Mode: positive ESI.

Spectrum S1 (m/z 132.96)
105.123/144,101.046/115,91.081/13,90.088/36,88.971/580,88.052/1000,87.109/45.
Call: Reads as inorganic or metal-containing ion. A better scan would help confirm this. Confidence 0.78. RT 9.7 min.

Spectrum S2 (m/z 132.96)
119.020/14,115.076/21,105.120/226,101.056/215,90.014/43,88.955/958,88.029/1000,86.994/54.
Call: Reads as inorganic or metal-containing ion. A better scan would help confirm this. Confidence 0.78. RT 9.7 min.

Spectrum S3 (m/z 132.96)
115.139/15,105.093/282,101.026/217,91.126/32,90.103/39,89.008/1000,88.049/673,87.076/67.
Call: Reads as inorganic or metal-containing ion. A better scan would help confirm this. Confidence 0.78. RT 9.8 min.

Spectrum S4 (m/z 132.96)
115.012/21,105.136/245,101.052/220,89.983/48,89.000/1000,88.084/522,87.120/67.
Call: Reads as inorganic or metal-containing ion. A better scan would help confirm this. Confidence 0.78. RT 9.8 min.

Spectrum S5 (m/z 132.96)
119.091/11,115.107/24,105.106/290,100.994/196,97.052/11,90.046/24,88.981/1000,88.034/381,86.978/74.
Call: Reads as inorganic or metal-containing ion. A better scan would help confirm this. Confidence 0.78. RT 9.8 min.

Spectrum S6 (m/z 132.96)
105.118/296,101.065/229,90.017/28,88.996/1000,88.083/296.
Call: Reads as inorganic or metal-containing ion. A better scan would help confirm this. Confidence 0.78. RT 9.8 min.

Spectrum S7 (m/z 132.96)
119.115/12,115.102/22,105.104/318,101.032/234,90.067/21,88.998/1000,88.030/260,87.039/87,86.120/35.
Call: Reads as inorganic or metal-containing ion. A better scan would help confirm this. Confidence 0.78. RT 9.8 min.

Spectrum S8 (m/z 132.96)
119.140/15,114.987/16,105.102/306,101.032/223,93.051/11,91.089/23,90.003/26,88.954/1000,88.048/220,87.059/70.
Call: Reads as inorganic or metal-containing ion. A better scan would help confirm this. Confidence 0.78. RT 9.9 min.

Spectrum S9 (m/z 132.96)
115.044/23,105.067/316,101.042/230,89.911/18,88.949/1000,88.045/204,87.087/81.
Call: Reads as inorganic or metal-containing ion. A better scan would help confirm this. Confidence 0.78. RT 9.9 min.

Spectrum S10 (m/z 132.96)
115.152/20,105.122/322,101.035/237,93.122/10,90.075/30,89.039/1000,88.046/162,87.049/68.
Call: Reads as inorganic or metal-containing ion. A better scan would help confirm this. Confidence 0.78. RT 9.9 min.

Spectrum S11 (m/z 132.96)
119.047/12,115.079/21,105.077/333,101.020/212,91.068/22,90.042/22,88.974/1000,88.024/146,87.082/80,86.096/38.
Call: Reads as inorganic or metal-containing ion. A better scan would help confirm this. Confidence 0.78. RT 9.9 min.

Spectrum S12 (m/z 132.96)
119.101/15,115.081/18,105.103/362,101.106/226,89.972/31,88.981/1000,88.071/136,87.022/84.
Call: Reads as inorganic or metal-containing ion. A better scan would help confirm this. Confidence 0.78. RT 9.9 min.

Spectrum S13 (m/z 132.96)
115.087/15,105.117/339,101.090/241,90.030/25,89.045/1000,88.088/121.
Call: Reads as inorganic or metal-containing ion. A better scan would help confirm this. Confidence 0.78. RT 9.9 min.

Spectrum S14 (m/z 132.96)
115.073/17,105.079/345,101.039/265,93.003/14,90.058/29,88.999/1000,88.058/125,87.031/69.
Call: Reads as inorganic or metal-containing ion. A better scan would help confirm this. Confidence 0.78. RT 10.0 min.

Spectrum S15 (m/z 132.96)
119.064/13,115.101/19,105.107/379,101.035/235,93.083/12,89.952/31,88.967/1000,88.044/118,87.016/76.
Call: Reads as inorganic or metal-containing ion. A better scan would help confirm this. Confidence 0.78. RT 10.0 min.

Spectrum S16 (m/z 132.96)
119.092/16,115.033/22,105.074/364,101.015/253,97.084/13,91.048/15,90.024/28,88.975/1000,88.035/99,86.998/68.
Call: Reads as inorganic or metal-containing ion. A better scan would help confirm this. Confidence 0.78. RT 10.0 min.

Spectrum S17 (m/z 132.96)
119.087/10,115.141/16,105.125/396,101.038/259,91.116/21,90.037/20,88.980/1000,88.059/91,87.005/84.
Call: Reads as inorganic or metal-containing ion. A better scan would help confirm this. Confidence 0.78. RT 10.0 min.

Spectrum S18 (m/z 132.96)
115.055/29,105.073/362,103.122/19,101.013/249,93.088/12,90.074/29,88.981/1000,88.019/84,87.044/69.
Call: Reads as inorganic or metal-containing ion. A better scan would help confirm this. Confidence 0.78. RT 10.0 min.

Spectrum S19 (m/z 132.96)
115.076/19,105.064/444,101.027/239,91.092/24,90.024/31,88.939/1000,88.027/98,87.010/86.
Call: Reads as inorganic or metal-containing ion. A better scan would help confirm this. Confidence 0.78. RT 10.0 min.

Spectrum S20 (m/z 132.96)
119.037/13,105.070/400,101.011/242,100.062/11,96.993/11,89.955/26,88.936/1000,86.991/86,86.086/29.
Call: Reads as inorganic or metal-containing ion. A better scan would help confirm this. Confidence 0.78. RT 10.1 min.

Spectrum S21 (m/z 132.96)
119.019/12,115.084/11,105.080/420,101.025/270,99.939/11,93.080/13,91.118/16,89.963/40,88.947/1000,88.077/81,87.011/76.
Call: Reads as inorganic or metal-containing ion. A better scan would help confirm this. Confidence 0.78. RT 10.1 min.

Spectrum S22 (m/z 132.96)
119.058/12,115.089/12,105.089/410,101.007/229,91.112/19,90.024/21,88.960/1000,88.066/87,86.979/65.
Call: Reads as inorganic or metal-containing ion. A better scan would help confirm this. Confidence 0.78. RT 10.1 min.

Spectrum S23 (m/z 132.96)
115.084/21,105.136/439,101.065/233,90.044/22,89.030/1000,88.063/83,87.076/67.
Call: Reads as inorganic or metal-containing ion. A better scan would help confirm this. Confidence 0.78. RT 10.1 min.

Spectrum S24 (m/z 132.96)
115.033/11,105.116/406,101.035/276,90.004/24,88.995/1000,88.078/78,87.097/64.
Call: Reads as inorganic or metal-containing ion. A better scan would help confirm this. Confidence 0.78. RT 10.1 min.

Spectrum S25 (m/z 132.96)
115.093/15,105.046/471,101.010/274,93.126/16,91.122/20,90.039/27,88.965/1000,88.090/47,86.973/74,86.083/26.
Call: Reads as inorganic or metal-containing ion. A better scan would help confirm this. Confidence 0.78. RT 10.1 min.

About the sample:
Acquired on: LTQ Orbitrap Velos (Thermo Scientific)
Study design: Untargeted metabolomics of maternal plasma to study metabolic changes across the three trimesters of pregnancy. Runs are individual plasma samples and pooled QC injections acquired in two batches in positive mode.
Run type: pooled QC
Dataset: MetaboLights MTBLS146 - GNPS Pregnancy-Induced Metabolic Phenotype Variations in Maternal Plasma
Tags: Homo sapiens
